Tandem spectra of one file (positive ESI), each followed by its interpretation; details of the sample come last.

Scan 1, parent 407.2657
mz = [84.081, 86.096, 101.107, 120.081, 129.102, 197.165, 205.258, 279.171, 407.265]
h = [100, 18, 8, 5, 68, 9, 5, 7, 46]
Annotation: Tentatively Lys-Phe-Leu, CC(C)CC(NC(=O)C(Cc1ccccc1)NC(=O)C(N)CCCCN)C(=O)O or a related isomer (C21H34N4O4, [M+H]+). Likely class: Polypeptides. (p = 0.52). RT = 3.8 min.
Possible structures for C21H34N4O4 [M+H]+ (probability): Lys-Phe-Leu, CC(C)CC(NC(=O)C(Cc1ccccc1)NC(=O)C(N)CCCCN)C(=O)O: 0.08; Lys-Phe-Ile, CCC(C)C(NC(=O)C(Cc1ccccc1)NC(=O)C(N)CCCCN)C(=O)O: 0.05; something else: 0.87

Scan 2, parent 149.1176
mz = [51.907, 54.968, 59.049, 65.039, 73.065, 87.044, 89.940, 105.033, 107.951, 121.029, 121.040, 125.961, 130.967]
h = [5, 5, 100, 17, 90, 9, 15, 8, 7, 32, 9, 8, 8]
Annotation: Ion C7H17O3+, likely [M+H]+ of C7H16O3; structure open. (p = 0.76). RT = 3.8 min

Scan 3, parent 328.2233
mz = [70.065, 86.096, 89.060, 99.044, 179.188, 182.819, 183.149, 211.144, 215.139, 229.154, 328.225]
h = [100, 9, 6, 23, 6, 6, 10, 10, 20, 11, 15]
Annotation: Peaks explained: 215.139 C10H19N2O3+, 99.044 C5H7O2+, 70.065 C4H8N+. Ion C16H30N3O4+, likely [M+H]+ of C16H29N3O4; structure open. (p = 0.96). RT = 3.8 min.
Possible structures for C16H29N3O4 [M+H]+ (probability): Ile-Pro-Val, CCC(C)C(N)C(=O)N1CCCC1C(=O)NC(C(=O)O)C(C)C: 0.13; something else: 0.87

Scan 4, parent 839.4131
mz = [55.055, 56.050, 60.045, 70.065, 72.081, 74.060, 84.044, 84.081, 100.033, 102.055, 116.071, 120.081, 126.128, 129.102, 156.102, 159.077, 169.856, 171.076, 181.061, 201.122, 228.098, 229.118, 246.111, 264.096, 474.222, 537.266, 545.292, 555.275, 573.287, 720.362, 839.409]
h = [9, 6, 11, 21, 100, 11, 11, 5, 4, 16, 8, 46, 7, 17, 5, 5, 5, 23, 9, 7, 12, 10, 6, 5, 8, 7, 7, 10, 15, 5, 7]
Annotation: Tentative composition C35H60N8NaO14+. This ion alone may not settle the call. (p = 0.73). RT = 3.9 min

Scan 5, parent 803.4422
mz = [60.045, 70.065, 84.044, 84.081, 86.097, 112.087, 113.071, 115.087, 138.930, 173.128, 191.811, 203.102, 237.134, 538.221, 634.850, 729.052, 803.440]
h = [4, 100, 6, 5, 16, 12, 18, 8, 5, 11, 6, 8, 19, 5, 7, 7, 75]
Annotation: Tentative composition C37H59N10O10+. Likely class: Polypeptides. (p = 0.62). RT = 3.9 min

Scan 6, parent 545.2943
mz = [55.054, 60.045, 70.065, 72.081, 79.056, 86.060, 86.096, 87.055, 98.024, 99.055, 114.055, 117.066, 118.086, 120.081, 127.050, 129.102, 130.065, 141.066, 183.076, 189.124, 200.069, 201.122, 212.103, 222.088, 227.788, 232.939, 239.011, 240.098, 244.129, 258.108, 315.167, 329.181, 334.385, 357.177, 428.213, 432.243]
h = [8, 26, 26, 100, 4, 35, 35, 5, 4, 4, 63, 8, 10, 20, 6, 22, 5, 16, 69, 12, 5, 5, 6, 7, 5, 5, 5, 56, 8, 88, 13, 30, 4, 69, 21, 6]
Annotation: Ion C23H41N6O9+, likely [M+H]+ of C23H40N6O9; structure open. (p = 0.89). RT = 3.9 min.
Possible structures for C23H40N6O9 [M+H]+ (probability): CC(=O)NC(C)C(=O)NC(CO)C(=O)NCC(=O)NC(C(=O)NC(C)C(=O)NC(C(=O)O)C(C)C)C(C)C (in silico): 0.18; something else: 0.82

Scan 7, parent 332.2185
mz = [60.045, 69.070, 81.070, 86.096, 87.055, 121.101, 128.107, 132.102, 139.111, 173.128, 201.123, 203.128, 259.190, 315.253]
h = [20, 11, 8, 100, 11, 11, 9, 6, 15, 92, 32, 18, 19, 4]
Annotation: Main product ions: 201.123 C9H17N2O3+, 173.128 C8H17N2O2+, 86.096 C5H12N+, 60.045 C2H6NO+. Tentatively Ser-Leu-Ile, CCC(C)C(NC(=O)C(CC(C)C)NC(=O)C(N)CO)C(=O)O or a related isomer (C15H29N3O5, [M+H]+). Likely class: Carboxylic acids and derivatives. (p = 0.51). RT = 4.0 min.
Possible structures for C15H29N3O5 [M+H]+ (probability): Ser-Ile-Ile, CCC(C)C(NC(=O)C(NC(=O)C(N)CO)C(C)CC)C(=O)O: 0.08; Ser-Leu-Ile, CCC(C)C(NC(=O)C(CC(C)C)NC(=O)C(N)CO)C(=O)O: 0.04; Ser-Ile-Leu, CCC(C)C(NC(=O)C(N)CO)C(=O)NC(CC(C)C)C(=O)O: 0.03; something else: 0.85

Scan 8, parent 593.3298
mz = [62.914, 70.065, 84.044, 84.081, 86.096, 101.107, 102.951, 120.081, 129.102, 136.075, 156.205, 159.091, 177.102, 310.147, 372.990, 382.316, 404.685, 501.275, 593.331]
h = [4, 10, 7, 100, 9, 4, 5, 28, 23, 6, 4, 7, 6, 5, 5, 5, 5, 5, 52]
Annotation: Fragments with one fitting formula: 159.091 C10H11N2+, 129.102 C6H13N2O+, 120.081 C8H10N+, 86.096 C5H12N+, 84.081 C5H10N+, 84.044 C4H6NO+, 70.065 C4H8N+. Ranked ion formulas (unconfirmed): C28H45N6O8+ (73% of fragment height). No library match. RT = 4.0 min

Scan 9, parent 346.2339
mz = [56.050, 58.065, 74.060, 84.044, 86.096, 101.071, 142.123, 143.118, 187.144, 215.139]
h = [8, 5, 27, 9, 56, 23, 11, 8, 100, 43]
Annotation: Assigned ions: 215.139 C10H19N2O3+, 187.144 C9H19N2O2+, 142.123 C8H16NO+, 101.071 C4H9N2O+, 86.096 C5H12N+, 74.060 C3H8NO+. Tentatively Thr-Leu-Ile, CCC(C)C(NC(=O)C(CC(C)C)NC(=O)C(N)C(C)O)C(=O)O or a related isomer (C16H31N3O5, [M+H]+). Likely class: Polypeptides. (p = 0.52). RT = 4.0 min.
Possible structures for C16H31N3O5 [M+H]+ (probability): Thr-Ile-Ile, CCC(C)C(NC(=O)C(NC(=O)C(N)C(C)O)C(C)CC)C(=O)O: 0.13; Thr-Ile-Leu, CCC(C)C(NC(=O)C(N)C(C)O)C(=O)NC(CC(C)C)C(=O)O: 0.07; Thr-Leu-Ile, CCC(C)C(NC(=O)C(CC(C)C)NC(=O)C(N)C(C)O)C(=O)O: 0.05; something else: 0.75

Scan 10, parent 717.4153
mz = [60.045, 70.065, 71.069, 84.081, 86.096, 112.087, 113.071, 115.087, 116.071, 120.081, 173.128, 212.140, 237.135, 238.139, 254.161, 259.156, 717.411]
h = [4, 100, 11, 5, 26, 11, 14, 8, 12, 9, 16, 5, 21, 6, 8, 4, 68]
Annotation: Fragments with one fitting formula: 173.128 C8H17N2O2+, 120.081 C8H10N+, 116.071 C5H10NO2+, 115.087 C5H11N2O+, 113.071 C5H9N2O+, 112.087 C5H10N3+, 86.096 C5H12N+, 70.065 C4H8N+. No formula scored well. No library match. RT = 4.1 min

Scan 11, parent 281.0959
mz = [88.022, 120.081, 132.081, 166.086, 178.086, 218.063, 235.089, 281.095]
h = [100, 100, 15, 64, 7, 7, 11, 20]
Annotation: Losses from the precursor: CH2O2 to 235.089. Likely 3-phenyl-2-(1,3-thiazolidine-4-carbonylamino)propanoic acid, O=C(O)C(Cc1ccccc1)NC(=O)C1CSCN1 or a close isomer (C13H16N2O3S, [M+H]+). Likely class: Carboxylic acids and derivatives. (p = 0.71). RT = 4.1 min.
Possible structures for C13H16N2O3S [M+H]+ (probability): 3-phenyl-2-(1,3-thiazolidine-4-carbonylamino)propanoic acid, O=C(O)C(Cc1ccccc1)NC(=O)C1CSCN1: 0.71; something else: 0.29

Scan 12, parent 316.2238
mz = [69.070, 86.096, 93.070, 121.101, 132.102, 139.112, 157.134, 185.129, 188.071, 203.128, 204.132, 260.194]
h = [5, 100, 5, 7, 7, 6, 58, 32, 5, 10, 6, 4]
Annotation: Main product ions: 203.128 C10H19O4+, 185.129 C9H17N2O2+, 157.134 C8H17N2O+, 132.102 C6H14NO2+, 121.101 C9H13+, 86.096 C5H12N+. Ion C15H30N3O4+, likely [M+H]+ of C15H29N3O4; structure open. (p = 0.82). RT = 4.1 min

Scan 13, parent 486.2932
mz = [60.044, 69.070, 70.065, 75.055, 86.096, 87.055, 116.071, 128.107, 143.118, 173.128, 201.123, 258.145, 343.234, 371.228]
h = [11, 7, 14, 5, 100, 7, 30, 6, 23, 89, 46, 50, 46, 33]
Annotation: Fragments with one fitting formula: 173.128 C8H17N2O2+, 143.118 C7H15N2O+, 116.071 C5H10NO2+, 87.055 C3H7N2O+, 86.096 C5H12N+, 70.065 C4H8N+, 69.070 C5H9+, 60.044 C2H6NO+. Ranked ion formulas (unconfirmed): C22H40N5O7+ (93% of fragment height). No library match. RT = 4.2 min

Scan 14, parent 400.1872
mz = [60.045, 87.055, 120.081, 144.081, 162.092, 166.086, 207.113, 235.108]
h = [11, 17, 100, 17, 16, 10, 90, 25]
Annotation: Fragments: 235.108 C12H15N2O3+, 207.113 C11H15N2O2+, 120.081 C8H10N+. Likely Ser-Phe-Phe, NC(CO)C(=O)NC(Cc1ccccc1)C(=O)NC(Cc1ccccc1)C(=O)O or a close isomer (C21H25N3O5, [M+H]+). (p = 0.78). RT = 4.3 min.
Possible structures for C21H25N3O5 [M+H]+ (probability): Ser-Phe-Phe, NC(CO)C(=O)NC(Cc1ccccc1)C(=O)NC(Cc1ccccc1)C(=O)O: 0.78; something else: 0.22

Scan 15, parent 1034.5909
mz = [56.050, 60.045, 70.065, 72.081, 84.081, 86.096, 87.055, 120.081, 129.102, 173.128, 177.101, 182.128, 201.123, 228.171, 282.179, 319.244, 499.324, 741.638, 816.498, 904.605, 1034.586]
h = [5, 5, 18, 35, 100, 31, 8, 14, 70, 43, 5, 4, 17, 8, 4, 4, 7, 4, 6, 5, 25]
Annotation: Fragments with one fitting formula: 173.128 C8H17N2O2+, 129.102 C6H13N2O+, 120.081 C8H10N+, 87.055 C3H7N2O+, 86.096 C5H12N+, 84.081 C5H10N+, 72.081 C4H10N+, 70.065 C4H8N+. No formula scored well. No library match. RT = 4.3 min

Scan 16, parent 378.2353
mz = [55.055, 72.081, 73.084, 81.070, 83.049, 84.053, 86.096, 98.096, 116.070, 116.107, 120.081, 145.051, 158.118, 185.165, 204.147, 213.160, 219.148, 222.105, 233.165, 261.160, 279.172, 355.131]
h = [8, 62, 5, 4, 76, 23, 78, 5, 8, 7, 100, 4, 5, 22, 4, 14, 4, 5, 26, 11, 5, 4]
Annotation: Fragments with one fitting formula: 120.081 C8H10N+, 116.107 C6H14NO+, 116.070 C5H10NO2+, 86.096 C5H12N+, 83.049 C5H7O+, 72.081 C4H10N+, 55.055 C4H7+. No formula scored well. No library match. RT = 4.4 min

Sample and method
Organism or sample type: Homo sapiens
MS platform: Q Exactive
Sample: clinical group: cystic fibrosis
Dataset: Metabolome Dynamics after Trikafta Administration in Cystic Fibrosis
